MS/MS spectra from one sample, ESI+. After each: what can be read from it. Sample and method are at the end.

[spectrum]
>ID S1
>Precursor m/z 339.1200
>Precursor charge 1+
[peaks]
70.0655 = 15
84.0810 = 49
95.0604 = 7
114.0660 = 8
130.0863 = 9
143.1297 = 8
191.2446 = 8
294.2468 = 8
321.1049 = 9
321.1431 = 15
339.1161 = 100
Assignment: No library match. No confident formula. Low-mass fragments fit 130.0863 C6H12NO2+, 114.0660 C4H8N3O+, 95.0604 C5H7N2+, 84.0810 C5H10N+, 70.0655 C4H8N+. It comes off at 0.4 min.

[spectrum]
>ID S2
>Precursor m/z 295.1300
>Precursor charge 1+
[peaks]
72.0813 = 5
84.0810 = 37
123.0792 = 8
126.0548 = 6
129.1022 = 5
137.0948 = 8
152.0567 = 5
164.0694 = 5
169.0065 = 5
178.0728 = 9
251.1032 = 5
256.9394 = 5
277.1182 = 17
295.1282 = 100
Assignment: Likely formula C14H18N2O5 ([M+H]+, ion C14H19N2O5+). This scan alone may not settle the call. Estimated probability 0.72. It comes off at 0.5 min.
Fragment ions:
  m/z 72.0813 C4H10N+
  m/z 84.0810 C5H10N+
  m/z 126.0548 C6H8NO2+
  m/z 129.1022 C6H13N2O+
  m/z 251.1032 C12H15N2O4+ loss of C2H4O
  m/z 277.1182 C14H17N2O4+ loss of H2O
  m/z 295.1282 C14H19N2O5+ (precursor)

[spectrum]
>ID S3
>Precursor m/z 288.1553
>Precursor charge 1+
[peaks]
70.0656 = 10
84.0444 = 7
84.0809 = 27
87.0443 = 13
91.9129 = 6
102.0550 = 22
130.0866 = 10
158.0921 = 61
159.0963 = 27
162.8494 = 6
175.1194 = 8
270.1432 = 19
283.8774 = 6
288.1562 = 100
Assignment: Ion formula probably C12H22N3O5+. Estimated probability 0.66. It comes off at 0.5 min.
Fragment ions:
  m/z 70.0656 C4H8N+
  m/z 84.0444 C4H6NO+
  m/z 84.0809 C5H10N+
  m/z 87.0443 C4H7O2+
  m/z 102.0550 C4H8NO2+
  m/z 130.0866 C6H12NO2+
  m/z 158.0921 C6H12N3O2+
  m/z 288.1562 C12H22N3O5+ (precursor)

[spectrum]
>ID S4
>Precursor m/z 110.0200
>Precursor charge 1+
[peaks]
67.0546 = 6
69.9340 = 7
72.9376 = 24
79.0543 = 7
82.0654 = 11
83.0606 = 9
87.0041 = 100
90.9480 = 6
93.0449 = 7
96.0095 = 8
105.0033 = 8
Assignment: Probably not a sample metabolite as such: magnesium adduct ion, MgC2H4N3O+. This scan alone may not settle the call. Estimated probability 0.89. It comes off at 0.8 min.

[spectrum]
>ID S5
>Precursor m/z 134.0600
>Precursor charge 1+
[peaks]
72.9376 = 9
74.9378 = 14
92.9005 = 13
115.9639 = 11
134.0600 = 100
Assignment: The ion is C8H8NO+. It comes off at 1.6 min.

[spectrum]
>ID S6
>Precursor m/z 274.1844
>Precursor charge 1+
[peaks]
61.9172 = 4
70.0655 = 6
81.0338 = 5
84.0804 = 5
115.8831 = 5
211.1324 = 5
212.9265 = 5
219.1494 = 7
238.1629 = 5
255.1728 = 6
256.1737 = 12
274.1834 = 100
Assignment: Ion formula probably C13H25N2O4+. The selected precursor is its M+1 isotope peak. It comes off at 2.4 min.

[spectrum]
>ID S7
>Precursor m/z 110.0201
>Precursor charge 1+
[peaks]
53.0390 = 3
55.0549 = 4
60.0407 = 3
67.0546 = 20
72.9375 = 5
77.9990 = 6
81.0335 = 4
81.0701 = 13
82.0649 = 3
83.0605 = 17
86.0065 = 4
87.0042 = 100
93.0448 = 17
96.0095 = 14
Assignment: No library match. No confident formula. It comes off at 2.5 min.

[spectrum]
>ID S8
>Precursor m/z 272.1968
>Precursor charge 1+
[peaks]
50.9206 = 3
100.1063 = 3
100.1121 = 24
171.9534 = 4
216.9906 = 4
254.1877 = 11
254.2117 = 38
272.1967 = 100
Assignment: Ion formula probably C13H26N3O3+. This scan alone may not settle the call. It comes off at 3.2 min.

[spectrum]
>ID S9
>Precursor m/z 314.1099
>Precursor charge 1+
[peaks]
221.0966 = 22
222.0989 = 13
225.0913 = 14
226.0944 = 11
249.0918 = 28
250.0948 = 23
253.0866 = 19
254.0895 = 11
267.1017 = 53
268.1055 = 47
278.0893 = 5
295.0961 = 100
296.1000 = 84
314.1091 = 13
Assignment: Likely formula C18H16O5 ([M+H]+, ion C18H17O5+). The selected precursor is its M+1 isotope peak. Estimated probability 0.72. It comes off at 3.4 min.

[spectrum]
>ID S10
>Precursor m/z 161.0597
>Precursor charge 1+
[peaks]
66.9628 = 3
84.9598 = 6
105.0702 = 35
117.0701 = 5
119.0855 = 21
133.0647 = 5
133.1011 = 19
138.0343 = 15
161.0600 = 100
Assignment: The ion is C10H9O2+. It comes off at 3.8 min.

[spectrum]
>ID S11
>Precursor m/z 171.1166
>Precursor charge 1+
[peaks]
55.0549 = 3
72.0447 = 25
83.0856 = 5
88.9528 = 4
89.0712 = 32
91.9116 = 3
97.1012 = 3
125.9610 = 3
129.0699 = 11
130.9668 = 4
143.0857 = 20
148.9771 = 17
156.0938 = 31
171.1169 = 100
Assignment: Ion formula probably C13H15+. This scan alone may not settle the call. It comes off at 4.4 min.

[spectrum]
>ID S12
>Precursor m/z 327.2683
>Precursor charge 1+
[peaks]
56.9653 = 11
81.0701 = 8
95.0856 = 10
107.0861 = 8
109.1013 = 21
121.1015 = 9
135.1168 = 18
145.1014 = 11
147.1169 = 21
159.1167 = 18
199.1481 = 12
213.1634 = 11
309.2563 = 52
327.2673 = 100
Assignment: The ion is C23H35O+. Estimated probability 1.00. It comes off at 4.7 min.
Fragment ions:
  m/z 81.0701 C6H9+
  m/z 95.0856 C7H11+
  m/z 107.0861 C8H11+
  m/z 109.1013 C8H13+
  m/z 121.1015 C9H13+
  m/z 135.1168 C10H15+
  m/z 145.1014 C11H13+
  m/z 147.1169 C11H15+
  m/z 159.1167 C12H15+
  m/z 199.1481 C15H19+
  m/z 213.1634 C16H21+
  m/z 327.2673 C23H35O+ (precursor)
Possible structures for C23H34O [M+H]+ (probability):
  7% C=C1C=CCC23CCC4C(CCC5CC(O)CCC54C)C2CCC13
  6% C#CC(C)C1CCC2C3CC=C4CC(O)CCC4(C)C3CCC12C
  3% CC1CC(O)CC2CCC3=C4CCC5CCCCC5C4=CCC3C12
  84% other

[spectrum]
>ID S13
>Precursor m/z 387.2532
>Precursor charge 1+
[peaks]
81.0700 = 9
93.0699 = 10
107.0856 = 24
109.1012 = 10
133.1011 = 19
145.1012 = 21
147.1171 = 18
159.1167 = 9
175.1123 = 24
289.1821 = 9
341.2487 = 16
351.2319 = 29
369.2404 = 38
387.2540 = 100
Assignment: The ion is C24H35O4+. Class: Steroids and steroid derivatives. Estimated probability 1.00. It comes off at 4.8 min.
Fragment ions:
  m/z 81.0700 C6H9+
  m/z 93.0699 C7H9+
  m/z 107.0856 C8H11+
  m/z 109.1012 C8H13+
  m/z 133.1011 C10H13+
  m/z 145.1012 C11H13+
  m/z 147.1171 C11H15+
  m/z 159.1167 C12H15+
  m/z 175.1123 C12H15O+
  m/z 341.2487 C23H33O2+ loss of CH2O2
  m/z 351.2319 C24H31O2+ loss of 2 H2O
  m/z 387.2540 C24H35O4+ (precursor)

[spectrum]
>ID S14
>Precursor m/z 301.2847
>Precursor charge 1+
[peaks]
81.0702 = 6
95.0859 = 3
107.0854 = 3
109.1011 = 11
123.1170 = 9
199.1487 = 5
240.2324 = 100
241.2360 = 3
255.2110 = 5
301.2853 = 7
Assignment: Likely lauramidopropyl dimethylamine oxide, CCCCCCCCCCCC(=O)NCCC[N+](C)(C)[O-] or a close isomer (C17H36N2O2, [M+H]+). Estimated probability 0.72. It comes off at 5.1 min.
Fragment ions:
  m/z 81.0702 C6H9+
  m/z 109.1011 C8H13+
  m/z 123.1170 C9H15+
  m/z 240.2324 C15H30NO+ loss of C2H7NO
  m/z 301.2853 C17H37N2O2+ (precursor)
Possible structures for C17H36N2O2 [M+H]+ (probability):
  72% lauramidopropyl dimethylamine oxide, CCCCCCCCCCCC(=O)NCCC[N+](C)(C)[O-]
  28% other

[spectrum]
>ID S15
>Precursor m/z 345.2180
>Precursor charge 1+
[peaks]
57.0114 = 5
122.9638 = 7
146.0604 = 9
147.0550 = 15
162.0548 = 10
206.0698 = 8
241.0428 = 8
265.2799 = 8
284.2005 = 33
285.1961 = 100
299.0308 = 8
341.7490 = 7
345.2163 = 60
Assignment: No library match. Ranked ion formulas (unconfirmed): C20H29N2O3+ (score 0.16, explains 57%). Precursor loses C2H4O2 to 285.1961. It comes off at 5.1 min.

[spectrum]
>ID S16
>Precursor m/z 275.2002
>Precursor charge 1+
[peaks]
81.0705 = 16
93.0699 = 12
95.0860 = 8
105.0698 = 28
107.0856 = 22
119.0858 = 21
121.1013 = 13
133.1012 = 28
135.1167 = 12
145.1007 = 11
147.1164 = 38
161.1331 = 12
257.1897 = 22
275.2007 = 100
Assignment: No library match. No confident formula. Precursor loses H2O to 257.1897. Low-mass fragments fit 161.1331 C12H17+, 147.1164 C11H15+, 145.1007 C11H13+, 135.1167 C10H15+, 133.1012 C10H13+, 121.1013 C9H13+, 119.0858 C9H11+, 107.0856 C8H11+, 105.0698 C8H9+, 95.0860 C7H11+, 93.0699 C7H9+, 81.0705 C6H9+. It comes off at 5.1 min.

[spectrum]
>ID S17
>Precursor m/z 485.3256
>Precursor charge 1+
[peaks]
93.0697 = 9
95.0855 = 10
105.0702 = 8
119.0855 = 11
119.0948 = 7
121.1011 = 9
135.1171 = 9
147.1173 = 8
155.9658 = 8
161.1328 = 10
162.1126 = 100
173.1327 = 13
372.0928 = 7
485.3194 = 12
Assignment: The ion is C30H45O5+. This scan alone may not settle the call. Some main peaks are unassigned, so the spectrum may be mixed. It comes off at 5.2 min.

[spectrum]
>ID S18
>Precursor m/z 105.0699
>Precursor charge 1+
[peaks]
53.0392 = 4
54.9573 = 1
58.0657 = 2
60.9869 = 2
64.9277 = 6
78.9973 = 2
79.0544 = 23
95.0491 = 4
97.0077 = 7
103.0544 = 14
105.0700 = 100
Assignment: Ion formula probably C8H9+. May be an in-source fragment. It comes off at 5.5 min.

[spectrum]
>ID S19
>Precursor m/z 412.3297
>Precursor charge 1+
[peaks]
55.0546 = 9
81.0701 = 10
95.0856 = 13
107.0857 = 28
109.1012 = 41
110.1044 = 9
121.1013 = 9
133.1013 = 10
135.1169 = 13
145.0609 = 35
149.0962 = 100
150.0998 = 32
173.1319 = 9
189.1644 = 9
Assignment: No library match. No confident formula. Low-mass fragments fit 173.1319 C13H17+, 149.0962 C10H13O+, 145.0609 C5H9N2O3+, 135.1169 C10H15+, 133.1013 C10H13+, 121.1013 C9H13+, 109.1012 C8H13+, 107.0857 C8H11+, 95.0856 C7H11+, 81.0701 C6H9+, 55.0546 C4H7+. It comes off at 6.4 min.

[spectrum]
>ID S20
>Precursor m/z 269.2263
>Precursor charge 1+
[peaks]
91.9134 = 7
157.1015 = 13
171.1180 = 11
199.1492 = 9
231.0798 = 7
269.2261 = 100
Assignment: The ion is C20H29+. It comes off at 7.8 min.

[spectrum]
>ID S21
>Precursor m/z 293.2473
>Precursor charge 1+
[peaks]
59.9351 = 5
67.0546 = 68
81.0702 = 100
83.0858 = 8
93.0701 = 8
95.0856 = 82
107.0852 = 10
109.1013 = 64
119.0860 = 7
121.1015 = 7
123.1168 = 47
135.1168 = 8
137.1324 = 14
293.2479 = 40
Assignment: Probably FA 18:3 methyl ester, C19H32O2, as [M+H]+. Estimated probability 0.74. It comes off at 8.5 min.
Fragment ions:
  m/z 67.0546 C5H7+
  m/z 81.0702 C6H9+
  m/z 83.0858 C6H11+
  m/z 93.0701 C7H9+
  m/z 95.0856 C7H11+
  m/z 107.0852 C8H11+
  m/z 109.1013 C8H13+
  m/z 119.0860 C9H11+
  m/z 121.1015 C9H13+
  m/z 123.1168 C9H15+
  m/z 135.1168 C10H15+
  m/z 137.1324 C10H17+
  m/z 293.2479 C19H33O2+ (precursor)

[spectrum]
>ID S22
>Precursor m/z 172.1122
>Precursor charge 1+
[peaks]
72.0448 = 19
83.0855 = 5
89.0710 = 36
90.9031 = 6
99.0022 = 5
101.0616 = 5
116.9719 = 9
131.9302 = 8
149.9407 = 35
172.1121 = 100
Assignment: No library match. No confident formula. It comes off at 9.3 min.

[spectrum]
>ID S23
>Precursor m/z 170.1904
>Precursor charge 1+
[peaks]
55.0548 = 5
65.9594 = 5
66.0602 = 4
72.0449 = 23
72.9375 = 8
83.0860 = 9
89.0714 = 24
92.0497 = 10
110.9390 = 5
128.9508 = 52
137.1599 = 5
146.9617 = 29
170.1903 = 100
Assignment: The ion is C11H24N+. It comes off at 9.4 min.

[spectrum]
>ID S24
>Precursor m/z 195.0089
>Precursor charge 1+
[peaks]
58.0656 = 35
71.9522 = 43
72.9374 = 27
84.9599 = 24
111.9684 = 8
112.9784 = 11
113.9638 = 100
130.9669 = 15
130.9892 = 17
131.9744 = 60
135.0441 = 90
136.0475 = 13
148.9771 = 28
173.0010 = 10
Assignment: Reads as inorganic or metal-containing ion. Estimated probability 0.80. It comes off at 12.1 min.

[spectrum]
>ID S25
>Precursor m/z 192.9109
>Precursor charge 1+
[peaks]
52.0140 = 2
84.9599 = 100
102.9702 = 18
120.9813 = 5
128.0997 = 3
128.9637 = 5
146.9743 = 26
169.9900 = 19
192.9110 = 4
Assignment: Reads as inorganic or metal-containing ion. Estimated probability 0.80. It comes off at 12.1 min.

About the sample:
Species: Mus musculus
Acquired on: Q Exactive
Method: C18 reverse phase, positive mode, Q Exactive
Latitude and longitude as deposited: 40.10 N, 107.25 W
Treatment: vehicle (borate-buffered saline)
Setting: normal light:dark cycle
Material: feces
Social defeat: SHC
Time: day -1
Strain: C57BL/6N
Dataset: ONR Primary - Stool
